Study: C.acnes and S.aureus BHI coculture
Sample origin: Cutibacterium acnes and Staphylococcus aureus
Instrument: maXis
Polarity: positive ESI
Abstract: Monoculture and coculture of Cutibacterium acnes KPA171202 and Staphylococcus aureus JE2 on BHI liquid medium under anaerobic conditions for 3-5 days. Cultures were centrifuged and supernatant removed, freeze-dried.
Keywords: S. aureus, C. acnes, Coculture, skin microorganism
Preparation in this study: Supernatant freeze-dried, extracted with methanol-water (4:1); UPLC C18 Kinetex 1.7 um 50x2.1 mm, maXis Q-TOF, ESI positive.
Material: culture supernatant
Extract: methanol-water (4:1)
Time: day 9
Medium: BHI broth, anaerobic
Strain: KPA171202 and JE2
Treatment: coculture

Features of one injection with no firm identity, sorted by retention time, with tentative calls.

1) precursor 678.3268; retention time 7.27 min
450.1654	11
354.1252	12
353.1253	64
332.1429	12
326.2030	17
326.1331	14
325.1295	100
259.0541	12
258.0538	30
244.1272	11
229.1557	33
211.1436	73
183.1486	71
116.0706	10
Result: By mass alone: 116.0706 C5H10NO2+. Formula: undetermined. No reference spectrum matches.

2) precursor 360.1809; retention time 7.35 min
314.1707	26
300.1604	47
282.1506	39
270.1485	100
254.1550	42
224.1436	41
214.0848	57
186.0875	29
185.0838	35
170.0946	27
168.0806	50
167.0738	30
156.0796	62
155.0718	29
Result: C20H26NO5+; most likely C20H25NO5 as [M+H]+. No structure assigned.
Fragment ions: 155.0718 C11H9N+•; 156.0796 C11H10N+; 168.0806 C12H10N+ (loss of C8H16O5); 214.0848 C13H12NO2+ (loss of C7H14O3); 270.1485 C17H20NO2+ (loss of C3H6O3)

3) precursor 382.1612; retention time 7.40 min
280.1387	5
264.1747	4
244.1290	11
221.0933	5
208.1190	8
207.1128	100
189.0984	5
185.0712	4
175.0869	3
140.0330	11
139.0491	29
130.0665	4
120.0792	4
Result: C20H25NNaO5+; most likely C20H25NO5 as [M+Na]+. No structure assigned. This ion alone may not settle the call.
Fragment ions: 140.0330 C6H6NO3+; 221.0933 C14H14NaO+ (loss of C6H11NO4); 244.1290 C13H19NNaO2+ (loss of C7H6O3)

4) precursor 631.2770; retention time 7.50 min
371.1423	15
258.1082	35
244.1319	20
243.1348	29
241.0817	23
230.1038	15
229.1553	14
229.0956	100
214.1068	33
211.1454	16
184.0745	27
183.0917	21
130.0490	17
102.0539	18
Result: By mass alone: 130.0490 C5H8NO3+, 102.0539 C4H8NO2+. Formula: undetermined. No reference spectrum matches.

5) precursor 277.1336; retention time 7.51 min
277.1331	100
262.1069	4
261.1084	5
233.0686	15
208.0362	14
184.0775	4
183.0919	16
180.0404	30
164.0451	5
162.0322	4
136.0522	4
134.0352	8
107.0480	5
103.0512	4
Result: Ion formula probably C18H17N2O+. This scan alone may not settle the call.

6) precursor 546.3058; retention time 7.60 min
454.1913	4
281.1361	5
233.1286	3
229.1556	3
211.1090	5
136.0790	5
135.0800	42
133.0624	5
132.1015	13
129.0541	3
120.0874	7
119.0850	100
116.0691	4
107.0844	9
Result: By mass alone: 135.0800 C9H11O+, 132.1015 C6H14NO2+, 119.0850 C9H11+, 107.0844 C8H11+. Formula: undetermined. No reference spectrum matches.

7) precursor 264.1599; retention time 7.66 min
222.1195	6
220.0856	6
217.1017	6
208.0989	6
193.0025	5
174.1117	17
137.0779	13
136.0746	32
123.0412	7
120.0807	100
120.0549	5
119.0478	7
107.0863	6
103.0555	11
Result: Tentatively Phe-C6:0, CCCCCC(=O)NC(Cc1ccccc1)C(=O)O or a related isomer (C15H21NO3, [M+H]+). This scan alone may not settle the call.
Possible structures for C15H21NO3 [M+H]+ (probability): Phe-C6:0, CCCCCC(=O)NC(Cc1ccccc1)C(=O)O (0.19); 2-(4-methylpentanoylamino)-3-phenylpropanoic acid, CC(C)CCC(=O)NC(Cc1ccccc1)C(=O)O (0.16); none of these (0.65)
Fragment ions: 119.0478 C8H7O+ (loss of C7H15NO2); 120.0807 C8H10N+ (loss of C7H12O3); 136.0746 C8H10NO+ (loss of C7H12O2); 174.1117 C8H16NO3+ (loss of C7H6)

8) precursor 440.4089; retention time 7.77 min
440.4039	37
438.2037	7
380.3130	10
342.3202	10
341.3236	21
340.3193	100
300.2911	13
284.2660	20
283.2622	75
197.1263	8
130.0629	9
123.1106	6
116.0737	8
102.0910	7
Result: Ion formula probably C27H54NO3+. This scan alone may not settle the call.
Fragment ions: 102.0910 C5H12NO+; 283.2622 C18H35O2+ (loss of C9H19NO); 340.3193 C21H42NO2+ (loss of C6H12O); 440.4039 precursor

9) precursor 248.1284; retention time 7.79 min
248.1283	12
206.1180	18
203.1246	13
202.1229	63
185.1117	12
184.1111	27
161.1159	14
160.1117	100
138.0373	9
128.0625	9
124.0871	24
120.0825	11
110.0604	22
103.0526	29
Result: Neutral losses: C2H2O to 206.1180, CH2O2 to 202.1229, CH2O2 + H2O to 184.1111. By mass alone: 160.1117 C11H14N+. Formula: undetermined. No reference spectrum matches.

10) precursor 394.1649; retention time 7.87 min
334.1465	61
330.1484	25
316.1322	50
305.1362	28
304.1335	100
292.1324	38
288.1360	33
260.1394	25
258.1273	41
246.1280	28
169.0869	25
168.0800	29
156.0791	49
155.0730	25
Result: Ion formula probably C23H24NO5+.
Fragment ions: 155.0730 C11H9N+•; 156.0791 C11H10N+; 168.0800 C12H10N+; 169.0869 C12H11N+•; 258.1273 C19H16N+ (loss of C4H8O5); 260.1394 C16H20O3+•; 288.1360 C20H18NO+ (loss of C3H6O4); 292.1324 C19H18NO2+ (loss of C4H6O3); 316.1322 C21H18NO2+ (loss of C2H6O3); 330.1484 C22H20NO2+ (loss of CH2O2 + H2O)

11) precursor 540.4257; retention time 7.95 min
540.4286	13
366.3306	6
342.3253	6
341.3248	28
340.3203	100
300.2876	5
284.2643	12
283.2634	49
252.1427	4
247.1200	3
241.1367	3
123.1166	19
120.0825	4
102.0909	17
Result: C31H58NO6+; most likely C31H57NO6 as [M+H]+. No structure assigned. Class: Fatty Acyls.
Possible structures for C31H57NO6 [M+H]+ (probability): CCCCCCCCCCCCCCCC(=O)OCCN1C(C)(C)CC(OC(=O)CCC(=O)O)CC1(C)C (in silico) (0.23); none of these (0.77)
Fragment ions: 102.0909 C5H12NO+; 123.1166 C9H15+; 252.1427 C10H22NO6+; 300.2876 C18H38NO2+; 340.3203 C21H42NO2+; 540.4286 precursor

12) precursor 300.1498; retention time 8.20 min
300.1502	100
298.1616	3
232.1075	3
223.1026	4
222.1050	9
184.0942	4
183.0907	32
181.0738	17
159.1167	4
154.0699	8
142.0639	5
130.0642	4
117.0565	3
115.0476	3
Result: By mass alone: 159.1167 C12H15+, 142.0639 C10H8N+, 130.0642 C9H8N+. Formula: undetermined. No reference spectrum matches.

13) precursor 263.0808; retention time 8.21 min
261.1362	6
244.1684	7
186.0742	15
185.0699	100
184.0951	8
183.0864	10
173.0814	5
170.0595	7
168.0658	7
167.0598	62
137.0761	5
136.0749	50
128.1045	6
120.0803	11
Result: The ion is C16H11N2O2+.

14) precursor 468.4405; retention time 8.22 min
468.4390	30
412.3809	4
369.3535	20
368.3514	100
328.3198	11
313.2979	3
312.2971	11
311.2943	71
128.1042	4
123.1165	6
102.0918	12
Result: Tentatively CCCCCCCCCCCCCCCCCC(=O)OCCN1C(C)(C)CC(O)CC1(C)C or a related isomer (C29H57NO3, [M+H]+). Class: Fatty Acyls.
Possible structures for C29H57NO3 [M+H]+ (probability): CCCCCCCCCCCCCCCCCC(=O)OCCN1C(C)(C)CC(O)CC1(C)C (0.61); none of these (0.39)
Fragment ions: 102.0918 C5H12NO+; 123.1165 C9H15+; 311.2943 C20H39O2+ (loss of C9H19NO); 328.3198 C20H42NO2+ (loss of C9H16O); 368.3514 C23H46NO2+ (loss of C6H12O); 468.4390 precursor

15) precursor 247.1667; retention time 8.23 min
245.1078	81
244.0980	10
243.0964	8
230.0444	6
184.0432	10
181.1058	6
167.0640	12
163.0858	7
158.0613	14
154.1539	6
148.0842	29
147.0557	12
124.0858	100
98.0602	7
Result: Ion formula probably C12H19N6+. This scan alone may not settle the call. Much of the strong signal is not assigned to this ion.
